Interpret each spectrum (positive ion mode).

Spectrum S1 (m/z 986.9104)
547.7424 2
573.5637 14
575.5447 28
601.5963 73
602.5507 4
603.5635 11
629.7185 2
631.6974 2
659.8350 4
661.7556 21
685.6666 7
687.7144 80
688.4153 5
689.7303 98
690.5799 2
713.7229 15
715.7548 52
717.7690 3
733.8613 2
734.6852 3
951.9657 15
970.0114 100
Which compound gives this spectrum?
Tentative composition C63H120NO6+. Eluted at 1848 s.

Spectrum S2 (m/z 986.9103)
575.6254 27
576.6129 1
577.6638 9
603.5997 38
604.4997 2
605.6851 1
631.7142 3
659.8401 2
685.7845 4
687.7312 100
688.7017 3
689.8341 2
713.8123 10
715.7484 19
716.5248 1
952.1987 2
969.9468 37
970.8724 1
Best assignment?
Tentative composition C63H120NO6+. Eluted at 1828 s.

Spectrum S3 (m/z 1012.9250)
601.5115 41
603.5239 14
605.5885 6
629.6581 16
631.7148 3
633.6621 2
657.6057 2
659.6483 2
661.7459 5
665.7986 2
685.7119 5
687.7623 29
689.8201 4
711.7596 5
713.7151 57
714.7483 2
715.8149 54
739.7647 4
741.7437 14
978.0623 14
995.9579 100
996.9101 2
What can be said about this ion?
Tentative composition C65H122NO6+. Eluted at 1843 s.

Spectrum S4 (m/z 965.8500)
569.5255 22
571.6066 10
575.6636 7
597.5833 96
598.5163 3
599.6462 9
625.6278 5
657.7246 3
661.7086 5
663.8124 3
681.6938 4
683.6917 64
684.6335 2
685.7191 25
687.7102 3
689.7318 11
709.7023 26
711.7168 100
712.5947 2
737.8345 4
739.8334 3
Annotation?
Tentative composition C61H114NaO6+. This ion alone may not settle the call. Estimated probability 0.71. Eluted at 1852 s.
Assigned peaks: m/z 569.5255 C37H70NaO2+ | m/z 597.5833 C38H77O4+ | m/z 681.6938 C48H89O+ | m/z 683.6917 C44H91O4+ | m/z 685.7191 C46H94NaO+

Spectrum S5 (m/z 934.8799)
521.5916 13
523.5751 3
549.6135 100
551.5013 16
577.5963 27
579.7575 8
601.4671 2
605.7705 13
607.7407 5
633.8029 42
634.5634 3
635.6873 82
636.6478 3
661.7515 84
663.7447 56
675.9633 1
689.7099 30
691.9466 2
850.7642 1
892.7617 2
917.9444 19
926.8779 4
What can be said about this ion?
Tentative composition C59H116NO6+. Eluted at 1842 s.

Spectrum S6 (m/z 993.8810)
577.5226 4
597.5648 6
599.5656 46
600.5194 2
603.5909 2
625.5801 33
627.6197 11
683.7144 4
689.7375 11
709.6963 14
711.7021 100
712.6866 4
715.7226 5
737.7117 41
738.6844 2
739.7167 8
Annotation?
Ion C63H118NaO6+, likely [M+Na]+ of C63H118O6; structure open. Class: Glycerolipids. This scan alone may not settle the call. Estimated probability 0.80. Eluted at 1887 s.
Assigned peaks: m/z 625.5801 C39H77O5+

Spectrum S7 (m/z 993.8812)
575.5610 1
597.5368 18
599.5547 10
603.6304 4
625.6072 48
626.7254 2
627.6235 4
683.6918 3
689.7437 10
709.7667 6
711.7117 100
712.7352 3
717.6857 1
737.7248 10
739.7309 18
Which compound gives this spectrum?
Composition C63H118NaO6+; not identified further. This scan alone may not settle the call. Eluted at 1895 s.

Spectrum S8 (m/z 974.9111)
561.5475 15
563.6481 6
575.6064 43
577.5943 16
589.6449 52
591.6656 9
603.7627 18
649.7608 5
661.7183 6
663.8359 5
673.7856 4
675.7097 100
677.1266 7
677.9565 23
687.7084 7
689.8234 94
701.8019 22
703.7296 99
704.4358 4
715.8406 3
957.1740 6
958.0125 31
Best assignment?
Tentative composition C62H120NO6+. Eluted at 1872 s.

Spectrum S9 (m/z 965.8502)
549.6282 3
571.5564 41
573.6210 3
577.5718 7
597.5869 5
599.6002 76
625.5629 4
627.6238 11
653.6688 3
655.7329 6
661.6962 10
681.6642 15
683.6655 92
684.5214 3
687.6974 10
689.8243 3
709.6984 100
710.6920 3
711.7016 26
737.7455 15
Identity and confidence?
Tentative composition C61H114NaO6+. This ion alone may not settle the call. Eluted at 1829 s.

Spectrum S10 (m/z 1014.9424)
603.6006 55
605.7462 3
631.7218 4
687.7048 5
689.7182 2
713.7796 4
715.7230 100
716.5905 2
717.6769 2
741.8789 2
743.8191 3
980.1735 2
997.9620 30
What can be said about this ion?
Tentative composition C65H124NO6+. This scan alone may not settle the call. Estimated probability 0.75. Eluted at 1884 s.
Assigned peaks: m/z 687.7048 C47H91O2+

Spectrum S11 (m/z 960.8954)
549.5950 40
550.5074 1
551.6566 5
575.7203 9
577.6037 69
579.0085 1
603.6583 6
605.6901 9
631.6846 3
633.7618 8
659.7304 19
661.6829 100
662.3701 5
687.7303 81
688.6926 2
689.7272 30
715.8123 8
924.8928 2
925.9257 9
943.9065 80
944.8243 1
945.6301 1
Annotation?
Tentative composition C61H118NO6+. Eluted at 1831 s.

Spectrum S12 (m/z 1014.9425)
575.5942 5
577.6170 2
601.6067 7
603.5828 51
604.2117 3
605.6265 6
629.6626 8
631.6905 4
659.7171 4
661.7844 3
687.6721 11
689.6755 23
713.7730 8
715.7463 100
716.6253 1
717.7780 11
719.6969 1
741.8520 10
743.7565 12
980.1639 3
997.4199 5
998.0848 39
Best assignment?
Tentative composition C65H124NO6+. Eluted at 1893 s.

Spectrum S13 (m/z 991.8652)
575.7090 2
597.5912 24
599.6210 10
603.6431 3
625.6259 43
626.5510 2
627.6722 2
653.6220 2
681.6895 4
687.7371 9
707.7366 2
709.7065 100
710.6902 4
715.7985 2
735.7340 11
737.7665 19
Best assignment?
Tentative composition C63H116NaO6+. Eluted at 1827 s.
Assigned peaks: m/z 625.6259 C42H82NaO+ | m/z 687.7371 C48H95O+ | m/z 709.7065 C46H93O4+ | m/z 735.7340 C50H96NaO+

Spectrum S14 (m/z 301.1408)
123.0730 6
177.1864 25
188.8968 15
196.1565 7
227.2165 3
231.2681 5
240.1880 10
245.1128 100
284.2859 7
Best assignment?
Tentative composition C16H22NaO4+. This scan alone may not settle the call. Eluted at 1857 s.

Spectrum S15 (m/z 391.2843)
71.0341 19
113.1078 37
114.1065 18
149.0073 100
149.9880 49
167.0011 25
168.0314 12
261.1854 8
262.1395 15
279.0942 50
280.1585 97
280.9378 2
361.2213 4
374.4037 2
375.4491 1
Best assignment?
Tentative composition C24H39O4+. This scan alone may not settle the call. Much of the strong signal is not assigned to this ion. Eluted at 1881 s.

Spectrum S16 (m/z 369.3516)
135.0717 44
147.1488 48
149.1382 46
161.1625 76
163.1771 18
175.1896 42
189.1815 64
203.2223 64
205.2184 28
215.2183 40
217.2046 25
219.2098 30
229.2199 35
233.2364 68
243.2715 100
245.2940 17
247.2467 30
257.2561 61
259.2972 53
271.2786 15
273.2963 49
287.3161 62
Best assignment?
Composition C27H45+; not identified further. This scan alone may not settle the call. Much of the strong signal is not assigned to this ion. Eluted at 1835 s.

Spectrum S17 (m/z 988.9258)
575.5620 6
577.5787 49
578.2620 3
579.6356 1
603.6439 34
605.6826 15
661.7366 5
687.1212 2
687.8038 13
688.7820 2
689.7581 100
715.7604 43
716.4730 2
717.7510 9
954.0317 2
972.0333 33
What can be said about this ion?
Tentative composition C63H122NO6+. Class: Glycerolipids. Estimated probability 0.79. Eluted at 1886 s.
Assigned peaks: m/z 603.6439 C42H83O+ | m/z 689.7581 C48H97O+ | m/z 717.7510 C49H97O2+

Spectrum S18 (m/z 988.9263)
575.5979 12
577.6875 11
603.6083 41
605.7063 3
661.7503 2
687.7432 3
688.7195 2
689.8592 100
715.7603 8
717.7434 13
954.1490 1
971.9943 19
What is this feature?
Tentative composition C63H122NO6+. Eluted at 1894 s.

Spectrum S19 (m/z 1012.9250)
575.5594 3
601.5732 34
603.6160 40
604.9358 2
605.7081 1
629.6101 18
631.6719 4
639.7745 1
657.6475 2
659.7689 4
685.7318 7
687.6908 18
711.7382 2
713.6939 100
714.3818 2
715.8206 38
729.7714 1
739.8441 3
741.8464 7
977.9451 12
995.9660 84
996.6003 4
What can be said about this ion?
Tentative composition C65H122NO6+. Eluted at 1832 s.

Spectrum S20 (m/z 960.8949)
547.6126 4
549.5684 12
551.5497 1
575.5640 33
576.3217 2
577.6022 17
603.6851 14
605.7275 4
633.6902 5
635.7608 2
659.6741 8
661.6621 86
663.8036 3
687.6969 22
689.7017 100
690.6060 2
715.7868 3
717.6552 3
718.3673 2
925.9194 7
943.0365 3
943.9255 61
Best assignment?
Tentative composition C61H118NO6+. Eluted at 1842 s.

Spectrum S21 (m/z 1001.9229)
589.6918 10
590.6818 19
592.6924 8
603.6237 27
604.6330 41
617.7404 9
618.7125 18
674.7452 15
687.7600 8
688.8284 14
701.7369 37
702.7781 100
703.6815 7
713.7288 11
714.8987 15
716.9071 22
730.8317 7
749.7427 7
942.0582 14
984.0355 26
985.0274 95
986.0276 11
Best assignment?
Tentative composition C63H121N2O6+. This ion alone may not settle the call. Eluted at 1846 s.

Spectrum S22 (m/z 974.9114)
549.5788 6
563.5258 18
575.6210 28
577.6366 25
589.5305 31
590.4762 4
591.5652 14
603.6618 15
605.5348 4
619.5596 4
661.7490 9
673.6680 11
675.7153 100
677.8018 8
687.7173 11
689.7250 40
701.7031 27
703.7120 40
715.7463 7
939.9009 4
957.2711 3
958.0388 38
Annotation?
Tentative composition C62H120NO6+. Eluted at 1863 s.

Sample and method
Source: Homo sapiens
Instrument: LTQ Orbitrap Velos
Material: cultured cells (lipid extract)
Method: positive ion mode lipidomics, LC-MS/MS
Dose: 30 uM
Time: 72 h
Strain: Huh7 cell line
Title: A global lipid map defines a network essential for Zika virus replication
